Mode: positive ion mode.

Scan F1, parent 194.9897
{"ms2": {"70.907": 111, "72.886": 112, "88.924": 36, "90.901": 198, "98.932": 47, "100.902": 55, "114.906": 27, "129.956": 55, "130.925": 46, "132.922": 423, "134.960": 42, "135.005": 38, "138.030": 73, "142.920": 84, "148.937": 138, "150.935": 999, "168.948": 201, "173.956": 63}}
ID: Likely inorganic or metal-containing ion. Retention 1.3 min.

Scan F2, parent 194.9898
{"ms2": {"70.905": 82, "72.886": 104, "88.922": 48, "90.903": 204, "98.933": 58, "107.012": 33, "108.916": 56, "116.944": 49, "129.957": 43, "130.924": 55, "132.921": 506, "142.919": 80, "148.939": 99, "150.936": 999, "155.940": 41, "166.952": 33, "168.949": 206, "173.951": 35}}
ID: Likely inorganic or metal-containing ion. Retention 1.2 min.

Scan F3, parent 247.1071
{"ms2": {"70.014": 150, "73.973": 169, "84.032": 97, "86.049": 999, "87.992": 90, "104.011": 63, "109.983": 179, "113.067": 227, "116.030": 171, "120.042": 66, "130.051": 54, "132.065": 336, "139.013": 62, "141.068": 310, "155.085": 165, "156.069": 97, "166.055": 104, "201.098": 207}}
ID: Formula: undetermined. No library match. Retention 0.8 min.

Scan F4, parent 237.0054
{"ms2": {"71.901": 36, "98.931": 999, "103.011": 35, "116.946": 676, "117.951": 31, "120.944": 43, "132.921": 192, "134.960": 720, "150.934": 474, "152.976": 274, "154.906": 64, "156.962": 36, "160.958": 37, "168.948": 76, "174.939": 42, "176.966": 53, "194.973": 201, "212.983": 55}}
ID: Likely inorganic or metal-containing ion. Retention 1.5 min.

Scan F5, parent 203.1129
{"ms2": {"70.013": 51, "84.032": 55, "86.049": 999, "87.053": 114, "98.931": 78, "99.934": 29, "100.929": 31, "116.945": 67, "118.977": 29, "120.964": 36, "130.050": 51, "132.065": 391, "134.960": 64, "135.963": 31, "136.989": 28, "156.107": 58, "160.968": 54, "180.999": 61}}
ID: Formula: undetermined. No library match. Retention 0.6 min.

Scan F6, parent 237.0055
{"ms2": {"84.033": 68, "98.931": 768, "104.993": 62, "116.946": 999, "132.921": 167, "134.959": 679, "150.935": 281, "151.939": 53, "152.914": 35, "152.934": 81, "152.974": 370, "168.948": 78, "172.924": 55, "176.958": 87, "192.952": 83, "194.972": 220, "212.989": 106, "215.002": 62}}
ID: Likely inorganic or metal-containing ion. Retention 1.5 min.

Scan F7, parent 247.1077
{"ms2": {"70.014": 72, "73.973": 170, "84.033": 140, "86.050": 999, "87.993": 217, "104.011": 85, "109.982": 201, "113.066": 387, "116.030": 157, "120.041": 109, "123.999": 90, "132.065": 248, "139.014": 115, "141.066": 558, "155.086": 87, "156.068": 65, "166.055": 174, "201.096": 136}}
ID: Formula: undetermined. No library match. Retention 0.7 min.

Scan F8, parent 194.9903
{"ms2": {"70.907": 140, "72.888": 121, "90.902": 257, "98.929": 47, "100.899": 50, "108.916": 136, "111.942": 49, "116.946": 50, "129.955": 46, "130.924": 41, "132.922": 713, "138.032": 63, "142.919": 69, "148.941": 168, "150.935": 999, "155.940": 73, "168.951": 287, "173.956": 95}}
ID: Likely inorganic or metal-containing ion. Retention 1.1 min.

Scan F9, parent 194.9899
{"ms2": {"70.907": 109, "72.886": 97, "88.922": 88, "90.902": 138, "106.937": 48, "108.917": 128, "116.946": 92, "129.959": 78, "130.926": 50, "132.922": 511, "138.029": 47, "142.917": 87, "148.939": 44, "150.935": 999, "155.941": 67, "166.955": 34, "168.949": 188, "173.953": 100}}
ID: Likely inorganic or metal-containing ion. Retention 1.1 min.

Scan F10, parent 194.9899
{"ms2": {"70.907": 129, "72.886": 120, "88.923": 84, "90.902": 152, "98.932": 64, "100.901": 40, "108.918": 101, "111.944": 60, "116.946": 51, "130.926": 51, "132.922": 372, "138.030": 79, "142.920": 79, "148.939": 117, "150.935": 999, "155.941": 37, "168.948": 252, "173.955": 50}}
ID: Likely inorganic or metal-containing ion. Retention 1.3 min.

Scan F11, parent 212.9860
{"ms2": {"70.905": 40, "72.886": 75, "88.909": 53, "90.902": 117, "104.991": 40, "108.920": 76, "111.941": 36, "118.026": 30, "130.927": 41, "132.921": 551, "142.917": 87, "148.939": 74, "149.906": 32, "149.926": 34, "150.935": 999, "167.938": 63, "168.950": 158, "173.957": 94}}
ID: Likely inorganic or metal-containing ion. Retention 1.4 min.

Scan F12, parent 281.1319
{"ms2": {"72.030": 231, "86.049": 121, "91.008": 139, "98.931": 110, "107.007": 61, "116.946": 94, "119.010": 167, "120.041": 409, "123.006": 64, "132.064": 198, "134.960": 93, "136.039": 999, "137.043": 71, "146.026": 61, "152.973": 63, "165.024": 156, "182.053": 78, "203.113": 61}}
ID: Likely metal adduct ion. Retention 0.6 min.

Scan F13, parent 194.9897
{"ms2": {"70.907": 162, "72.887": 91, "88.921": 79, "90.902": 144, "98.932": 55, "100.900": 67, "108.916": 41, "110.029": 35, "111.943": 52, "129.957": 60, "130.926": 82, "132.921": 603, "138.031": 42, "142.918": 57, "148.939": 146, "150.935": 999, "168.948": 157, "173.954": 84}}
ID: Likely inorganic or metal-containing ion. Retention 1.2 min.

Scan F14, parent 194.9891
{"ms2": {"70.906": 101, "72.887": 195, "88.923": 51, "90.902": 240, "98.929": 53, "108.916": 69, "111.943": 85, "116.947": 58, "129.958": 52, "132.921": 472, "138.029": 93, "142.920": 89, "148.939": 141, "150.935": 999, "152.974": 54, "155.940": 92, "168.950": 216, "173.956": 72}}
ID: Likely inorganic or metal-containing ion. Retention 1.3 min.

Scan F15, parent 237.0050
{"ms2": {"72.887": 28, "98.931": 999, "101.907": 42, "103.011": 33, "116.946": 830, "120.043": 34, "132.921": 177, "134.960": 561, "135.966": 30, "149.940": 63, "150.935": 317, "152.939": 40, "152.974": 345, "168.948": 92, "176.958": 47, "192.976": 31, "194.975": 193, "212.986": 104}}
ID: Likely inorganic or metal-containing ion. Retention 1.5 min.

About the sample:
Species: Paenibacillus peoriae
Acquired on: impact HD
Sample metadata: strain: DSM 8320; medium: DSMZ medium 830; setting: growth temperature 28 C; extract: water
Data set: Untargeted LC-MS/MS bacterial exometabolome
Keywords: Natural products
Repository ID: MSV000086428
